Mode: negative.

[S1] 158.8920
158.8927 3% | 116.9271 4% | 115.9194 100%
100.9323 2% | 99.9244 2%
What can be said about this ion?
Reads as inorganic or metal-containing ion. The spectrum may be mixed. Elutes at 19.1 min. Energy setting: 40.

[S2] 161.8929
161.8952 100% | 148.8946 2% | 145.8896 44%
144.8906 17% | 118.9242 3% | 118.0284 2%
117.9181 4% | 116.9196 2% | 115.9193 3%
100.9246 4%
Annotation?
Reads as inorganic or metal-containing ion. The spectrum may be mixed. Elutes at 19.1 min. Energy setting: 40.

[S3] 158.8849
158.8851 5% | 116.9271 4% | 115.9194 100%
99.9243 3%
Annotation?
Reads as inorganic or metal-containing ion. The spectrum may be mixed. Elutes at 19.1 min. Energy setting: 40.

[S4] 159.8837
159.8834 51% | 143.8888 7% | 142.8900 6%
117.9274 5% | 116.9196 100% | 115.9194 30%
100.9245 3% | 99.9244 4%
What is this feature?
Reads as inorganic or metal-containing ion. The spectrum may be mixed. Elutes at 19.1 min. Energy setting: 40.

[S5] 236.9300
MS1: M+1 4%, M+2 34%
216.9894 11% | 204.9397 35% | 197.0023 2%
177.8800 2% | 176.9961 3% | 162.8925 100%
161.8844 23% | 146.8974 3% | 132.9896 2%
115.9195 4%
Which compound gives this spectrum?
Reads as inorganic or metal-containing ion. Elutes at 19.1 min. Energy setting: 40.

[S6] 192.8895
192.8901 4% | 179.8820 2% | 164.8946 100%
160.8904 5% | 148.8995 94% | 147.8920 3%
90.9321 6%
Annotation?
Reads as inorganic or metal-containing ion. Elutes at 19.1 min. Energy setting: 40.

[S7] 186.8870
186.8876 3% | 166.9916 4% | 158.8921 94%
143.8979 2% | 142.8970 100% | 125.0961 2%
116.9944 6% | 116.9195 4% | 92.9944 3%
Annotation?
Reads as inorganic or metal-containing ion. Elutes at 19.1 min. Energy setting: 40.

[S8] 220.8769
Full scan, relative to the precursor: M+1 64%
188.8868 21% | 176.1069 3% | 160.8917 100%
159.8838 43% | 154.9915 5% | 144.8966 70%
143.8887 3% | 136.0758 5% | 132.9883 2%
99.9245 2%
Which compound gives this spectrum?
Reads as inorganic or metal-containing ion. Elutes at 19.1 min. Energy setting: 40.

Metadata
Source: Mus musculus
Instrument: Thermo Q Exactive Plus Orbitrap
Study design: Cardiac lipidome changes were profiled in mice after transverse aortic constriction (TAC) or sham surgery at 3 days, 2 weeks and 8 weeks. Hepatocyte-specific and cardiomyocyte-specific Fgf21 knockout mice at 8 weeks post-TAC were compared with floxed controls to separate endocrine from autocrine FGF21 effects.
Time: 8 weeks post-surgery
Method: negative ion mode, reversed phase C18
Genotype: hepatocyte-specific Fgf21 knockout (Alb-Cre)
Treatment: transverse aortic constriction
Material: heart
Study: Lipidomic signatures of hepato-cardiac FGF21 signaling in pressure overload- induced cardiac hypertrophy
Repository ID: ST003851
